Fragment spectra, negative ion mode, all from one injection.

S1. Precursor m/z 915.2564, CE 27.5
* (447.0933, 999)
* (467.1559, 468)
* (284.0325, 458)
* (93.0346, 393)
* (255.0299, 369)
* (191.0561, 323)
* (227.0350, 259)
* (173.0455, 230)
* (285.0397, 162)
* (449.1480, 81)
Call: Best ion formula, uncertain: C43H47O22-. Estimated probability 0.63.
Annotated peaks: 93.0346 = C6H5O-; 173.0455 = C7H9O5-; 191.0561 = C7H11O6-; 227.0350 = C13H7O4-; 284.0325 = C15H8O6-•; 447.0933 = C21H19O11-; 467.1559 = C22H27O11-

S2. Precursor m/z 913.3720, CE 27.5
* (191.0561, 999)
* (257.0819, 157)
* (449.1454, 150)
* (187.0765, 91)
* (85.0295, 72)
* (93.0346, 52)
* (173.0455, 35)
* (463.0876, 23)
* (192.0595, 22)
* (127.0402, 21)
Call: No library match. No confident formula. Fragments with one fitting formula: 93.0346 C6H5O-, 85.0295 C4H5O2-.

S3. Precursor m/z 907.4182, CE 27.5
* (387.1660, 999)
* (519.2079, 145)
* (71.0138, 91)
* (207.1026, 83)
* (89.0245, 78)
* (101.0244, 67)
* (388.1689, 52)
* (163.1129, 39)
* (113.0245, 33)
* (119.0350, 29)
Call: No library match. No confident formula. Fragments with one fitting formula: 101.0244 C4H5O3-, 89.0245 C3H5O3-, 71.0138 C3H3O2-.

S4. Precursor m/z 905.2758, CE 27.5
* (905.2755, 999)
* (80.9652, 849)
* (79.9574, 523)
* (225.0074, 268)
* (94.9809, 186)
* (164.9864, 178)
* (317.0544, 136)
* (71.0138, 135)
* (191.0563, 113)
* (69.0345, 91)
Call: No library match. No confident formula. Fragments with one fitting formula: 71.0138 C3H3O2-, 69.0345 C4H5O-.

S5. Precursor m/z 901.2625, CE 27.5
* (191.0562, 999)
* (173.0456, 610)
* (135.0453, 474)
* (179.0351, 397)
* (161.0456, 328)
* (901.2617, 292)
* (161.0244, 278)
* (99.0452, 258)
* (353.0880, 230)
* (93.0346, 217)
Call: Best ion formula, uncertain: C39H49O24-. Estimated probability 0.63.
Annotated peaks: 93.0346 = C6H5O-; 99.0452 = C5H7O2-; 135.0453 = C8H7O2-; 161.0244 = C9H5O3-; 161.0456 = C6H9O5-; 173.0456 = C7H9O5-; 179.0351 = C9H7O4-; 191.0562 = C7H11O6-; 353.0880 = C16H17O9-; 901.2617 = precursor

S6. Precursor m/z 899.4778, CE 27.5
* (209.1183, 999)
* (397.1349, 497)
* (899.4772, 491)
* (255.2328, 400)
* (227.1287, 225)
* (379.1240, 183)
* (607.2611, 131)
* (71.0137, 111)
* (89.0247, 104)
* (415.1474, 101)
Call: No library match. No confident formula. Fragments with one fitting formula: 89.0247 C3H5O3-, 71.0137 C3H3O2-.

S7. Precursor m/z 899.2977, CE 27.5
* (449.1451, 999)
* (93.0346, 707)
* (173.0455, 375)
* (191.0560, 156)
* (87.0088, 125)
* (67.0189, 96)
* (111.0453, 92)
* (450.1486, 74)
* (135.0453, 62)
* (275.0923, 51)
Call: Best ion formula, uncertain: C44H51O20-. Estimated probability 0.84.
Annotated peaks: 67.0189 = C4H3O-; 87.0088 = C3H3O3-; 93.0346 = C6H5O-; 111.0453 = C6H7O2-; 135.0453 = C8H7O2-; 173.0455 = C7H9O5-; 191.0560 = C7H11O6-; 275.0923 = C15H15O5-; 449.1451 = C22H25O10-

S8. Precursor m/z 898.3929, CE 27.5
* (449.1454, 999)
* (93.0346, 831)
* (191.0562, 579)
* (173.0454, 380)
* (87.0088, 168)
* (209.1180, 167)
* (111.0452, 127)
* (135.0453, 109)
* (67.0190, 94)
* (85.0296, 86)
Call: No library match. No confident formula. Fragments with one fitting formula: 111.0452 C6H7O2-, 93.0346 C6H5O-, 87.0088 C3H3O3-, 85.0296 C4H5O2-, 67.0190 C4H3O-.

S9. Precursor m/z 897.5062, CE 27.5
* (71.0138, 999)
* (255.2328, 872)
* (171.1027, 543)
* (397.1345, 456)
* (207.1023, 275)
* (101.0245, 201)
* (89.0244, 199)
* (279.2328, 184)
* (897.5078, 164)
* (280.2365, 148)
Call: C43H77O19-; most likely C43H78O19 as [M-H]-. No structure assigned. Estimated probability 0.79.
Annotated peaks: 71.0138 = C3H3O2-; 89.0244 = C3H5O3-; 101.0245 = C4H5O3-; 171.1027 = C9H15O3-; 207.1023 = C12H15O3-; 255.2328 = C16H31O2-; 279.2328 = C18H31O2-; 897.5078 = precursor

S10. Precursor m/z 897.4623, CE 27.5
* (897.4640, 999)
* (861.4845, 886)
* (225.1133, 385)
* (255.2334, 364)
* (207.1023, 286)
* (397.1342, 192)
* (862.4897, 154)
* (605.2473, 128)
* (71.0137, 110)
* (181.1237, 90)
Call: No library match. No confident formula. Fragments with one fitting formula: 71.0137 C3H3O2-.

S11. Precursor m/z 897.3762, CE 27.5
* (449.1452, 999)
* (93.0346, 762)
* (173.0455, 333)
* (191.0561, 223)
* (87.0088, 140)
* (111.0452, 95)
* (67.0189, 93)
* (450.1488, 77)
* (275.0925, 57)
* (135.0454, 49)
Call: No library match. No confident formula. Fragments with one fitting formula: 111.0452 C6H7O2-, 93.0346 C6H5O-, 87.0088 C3H3O3-, 67.0189 C4H3O-.

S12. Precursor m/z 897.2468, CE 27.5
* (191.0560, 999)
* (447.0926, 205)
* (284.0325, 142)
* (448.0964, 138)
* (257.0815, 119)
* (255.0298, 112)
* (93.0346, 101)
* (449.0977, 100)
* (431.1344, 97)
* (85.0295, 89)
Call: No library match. No confident formula. Fragments with one fitting formula: 93.0346 C6H5O-, 85.0295 C4H5O2-.

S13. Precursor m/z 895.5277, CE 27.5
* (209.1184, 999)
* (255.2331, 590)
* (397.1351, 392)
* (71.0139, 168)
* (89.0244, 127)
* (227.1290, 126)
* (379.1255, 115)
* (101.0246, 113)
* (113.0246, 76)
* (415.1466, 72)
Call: Best ion formula, uncertain: C44H79O18-. Estimated probability 0.56.
Annotated peaks: 71.0139 = C3H3O2-; 89.0244 = C3H5O3-; 101.0246 = C4H5O3-; 113.0246 = C5H5O3-; 209.1184 = C12H17O3-; 227.1290 = C12H19O4-; 255.2331 = C16H31O2-; 379.1255 = C15H23O11-; 397.1351 = C15H25O12-; 415.1466 = C15H27O13-

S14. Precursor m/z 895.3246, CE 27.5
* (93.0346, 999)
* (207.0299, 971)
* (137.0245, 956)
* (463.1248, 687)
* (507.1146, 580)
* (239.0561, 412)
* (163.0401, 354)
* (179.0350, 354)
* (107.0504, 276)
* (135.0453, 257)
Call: Best ion formula, uncertain: C42H55O21-. Estimated probability 0.81.
Annotated peaks: 93.0346 = C6H5O-; 107.0504 = C7H7O-; 135.0453 = C8H7O2-; 137.0245 = C7H5O3-; 163.0401 = C9H7O3-; 179.0350 = C9H7O4-; 207.0299 = C10H7O5-; 239.0561 = C11H11O6-; 463.1248 = C22H23O11-; 507.1146 = C23H23O13-

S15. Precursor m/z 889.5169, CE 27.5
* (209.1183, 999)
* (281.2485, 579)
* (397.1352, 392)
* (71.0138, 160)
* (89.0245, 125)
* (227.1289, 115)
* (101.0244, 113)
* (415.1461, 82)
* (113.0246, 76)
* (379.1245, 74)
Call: Best ion formula, uncertain: C45H77O17-. Estimated probability 0.54.
Annotated peaks: 71.0138 = C3H3O2-; 89.0245 = C3H5O3-; 101.0244 = C4H5O3-; 113.0246 = C5H5O3-; 209.1183 = C12H17O3-; 227.1289 = C12H19O4-; 281.2485 = C18H33O2-; 379.1245 = C15H23O11-; 397.1352 = C15H25O12-; 415.1461 = C15H27O13-

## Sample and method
Source given for the study: Gardenia jasminoides
Acquired on: Q Exactive
Data set: Reference metabolome of Gardenia jasminoides, several tissues, redundant spectra removed
